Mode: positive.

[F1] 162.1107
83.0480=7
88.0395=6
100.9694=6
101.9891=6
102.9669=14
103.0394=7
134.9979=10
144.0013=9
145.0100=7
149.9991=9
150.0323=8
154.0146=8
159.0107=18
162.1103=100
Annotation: Fragments with one fitting formula: 88.0395 C3H6NO2+. No confident formula. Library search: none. RT = 3.1 min

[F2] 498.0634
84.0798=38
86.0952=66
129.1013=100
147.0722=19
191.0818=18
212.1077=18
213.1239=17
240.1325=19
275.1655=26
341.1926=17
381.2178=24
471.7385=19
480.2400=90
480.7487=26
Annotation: Fragments with one fitting formula: 86.0952 C5H12N+, 84.0798 C5H10N+. Often a marker: 86.0952 (leucine or isoleucine immonium), 84.0798 (lysine or pipecolate immonium); isomers are possible. No confident formula. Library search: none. RT = 3.7 min

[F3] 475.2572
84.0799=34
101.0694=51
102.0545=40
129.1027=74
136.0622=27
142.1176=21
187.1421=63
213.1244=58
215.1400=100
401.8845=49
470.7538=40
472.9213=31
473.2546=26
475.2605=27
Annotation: Fragments with one fitting formula: 102.0545 C4H8NO2+, 101.0694 C4H9N2O+, 84.0799 C5H10N+. Often a marker: 84.0799 (lysine or pipecolate immonium); isomers are possible. No confident formula. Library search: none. RT = 3.7 min

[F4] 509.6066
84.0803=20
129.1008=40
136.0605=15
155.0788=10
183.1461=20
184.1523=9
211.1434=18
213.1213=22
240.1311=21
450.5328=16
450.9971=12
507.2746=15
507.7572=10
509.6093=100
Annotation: Precursor loses C3H9N to 450.5328. Fragments with one fitting formula: 84.0803 C5H10N+. Often a marker: 84.0803 (lysine or pipecolate immonium); isomers are possible. No confident formula. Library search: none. RT = 3.7 min

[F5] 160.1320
86.0962=81 <C5H12N+ (C3H6O2 lost)>
91.0531=6
96.0889=6
98.9728=15
100.9309=6
100.9721=6
113.9604=3
115.9798=8
116.9851=10
124.0517=11
141.1030=5
141.9553=11
143.0457=5
160.1315=100 <precursor>
Annotation: Ion formula C8H18NO2+; adduct and structure open. A better scan would help confirm this. RT = 3.8 min

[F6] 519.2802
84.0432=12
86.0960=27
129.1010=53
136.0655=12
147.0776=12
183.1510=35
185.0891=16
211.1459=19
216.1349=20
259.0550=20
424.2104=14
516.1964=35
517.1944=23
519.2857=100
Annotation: Fragments with one fitting formula: 86.0960 C5H12N+, 84.0432 C4H6NO+. Often a marker: 86.0960 (leucine or isoleucine immonium), 84.0432 (glutamate or glutamine fragment); isomers are possible. No confident formula. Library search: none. RT = 3.9 min

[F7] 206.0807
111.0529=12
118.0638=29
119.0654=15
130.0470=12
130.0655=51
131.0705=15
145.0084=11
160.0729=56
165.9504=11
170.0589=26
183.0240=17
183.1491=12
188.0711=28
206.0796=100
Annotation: Ion formula C11H12NO3+; adduct and structure open. A better scan would help confirm this. RT = 4.3 min

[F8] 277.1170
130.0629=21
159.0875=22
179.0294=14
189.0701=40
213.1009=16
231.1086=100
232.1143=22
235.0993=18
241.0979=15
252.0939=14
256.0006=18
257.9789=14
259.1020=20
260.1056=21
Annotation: Likely formula C14H16N2O4 ([M+H]+, ion C14H17N2O4+). Much of the strong signal is not assigned to this ion. RT = 4.5 min

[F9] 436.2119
118.0910=14
144.0126=27 <CH6NO7+>
162.0190=46
177.0883=17
180.0525=17 <C8H8N2O3+•>
243.0980=29
255.1706=16 <C16H21N3+•>
272.1308=17 <C13H22NO3S+>
290.1435=27
305.1459=18 <C16H21N2O4+>
353.1763=15 <C17H27N3O3S+•>
421.0345=14
434.1941=24
436.2104=100 <precursor>
Annotation: [M+H]+ of C18H33N3O7S; a weak lead is Glutamyl-S-(C8H17O)-cysteinylglycine, CCCCCCCC(O)SCC(NC(=O)CCC(N)C(=O)O)C(=O)NCC(=O)O or something close to it. A better scan would help confirm this. RT = 4.7 min.
Ranked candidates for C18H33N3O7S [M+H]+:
8% Glutamyl-S-(C8H17O)-cysteinylglycine, CCCCCCCC(O)SCC(NC(=O)CCC(N)C(=O)O)C(=O)NCC(=O)O
5% CCC(O)CCCCCSCC(NC(=O)CCC(N)C(=O)O)C(=O)NCC(=O)O (in silico)
4% NC(CCC(=O)NC(CSCCCCCCCCO)C(=O)NCC(=O)O)C(=O)O (in silico)
83% something else

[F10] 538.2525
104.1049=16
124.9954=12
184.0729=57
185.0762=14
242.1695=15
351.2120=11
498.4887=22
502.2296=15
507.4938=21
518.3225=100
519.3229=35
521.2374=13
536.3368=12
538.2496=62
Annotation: Precursor loses 2 H2O to 502.2296. Fragments with one fitting formula: 104.1049 C5H14NO+. Often a marker: 104.1049 (choline); isomers are possible. No confident formula. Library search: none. RT = 6.6 min

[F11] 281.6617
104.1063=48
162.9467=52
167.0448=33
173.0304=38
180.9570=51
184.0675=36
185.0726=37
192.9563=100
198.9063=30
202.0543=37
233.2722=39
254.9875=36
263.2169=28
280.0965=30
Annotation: No confident formula. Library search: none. RT = 9.3 min

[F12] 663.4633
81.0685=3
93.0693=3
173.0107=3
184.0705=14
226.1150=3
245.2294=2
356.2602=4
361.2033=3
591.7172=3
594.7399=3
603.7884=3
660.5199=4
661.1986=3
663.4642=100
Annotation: Fragments with one fitting formula: 93.0693 C7H9+. No confident formula. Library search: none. RT = 9.8 min

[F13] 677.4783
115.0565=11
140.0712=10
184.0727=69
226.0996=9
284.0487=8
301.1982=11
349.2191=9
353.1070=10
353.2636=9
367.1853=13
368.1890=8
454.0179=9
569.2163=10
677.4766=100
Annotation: No confident formula. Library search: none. RT = 10.2 min

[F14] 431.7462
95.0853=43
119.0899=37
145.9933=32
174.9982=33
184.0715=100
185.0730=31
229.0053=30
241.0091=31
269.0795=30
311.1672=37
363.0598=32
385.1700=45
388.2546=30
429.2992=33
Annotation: Fragments with one fitting formula: 95.0853 C7H11+. No confident formula. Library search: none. RT = 11.3 min

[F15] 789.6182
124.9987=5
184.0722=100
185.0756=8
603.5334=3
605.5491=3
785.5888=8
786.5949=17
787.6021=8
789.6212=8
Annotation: A weak lead: PC 36:1, C44H86NO8P, [M+H]+. What was isolated is the M+1 isotope of that ion. RT = 12.7 min

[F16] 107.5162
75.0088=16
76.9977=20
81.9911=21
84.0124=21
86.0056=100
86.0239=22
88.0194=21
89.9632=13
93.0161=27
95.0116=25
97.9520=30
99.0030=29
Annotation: No confident formula. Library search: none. RT = 13.8 min

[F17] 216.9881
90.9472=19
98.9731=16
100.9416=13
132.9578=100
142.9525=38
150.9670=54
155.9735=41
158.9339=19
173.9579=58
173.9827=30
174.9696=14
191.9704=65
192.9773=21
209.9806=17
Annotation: Reads as inorganic or metal-containing ion. RT = 15.0 min

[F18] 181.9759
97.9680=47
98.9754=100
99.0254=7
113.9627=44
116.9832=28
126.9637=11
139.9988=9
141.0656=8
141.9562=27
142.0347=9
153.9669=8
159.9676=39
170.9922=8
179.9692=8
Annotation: Ranked ion formulas (unconfirmed): C5H6Cl2NO2+ (43% of fragment height). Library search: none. RT = 15.0 min

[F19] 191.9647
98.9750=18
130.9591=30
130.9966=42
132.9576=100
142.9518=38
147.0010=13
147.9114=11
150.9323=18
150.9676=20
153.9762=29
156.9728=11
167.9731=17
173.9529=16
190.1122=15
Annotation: Precursor loses H2O to 173.9529. No confident formula. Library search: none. RT = 15.0 min

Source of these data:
Sample origin: Mus musculus
MS platform: maXis
Data set: CalTech murine model autism study
Accession: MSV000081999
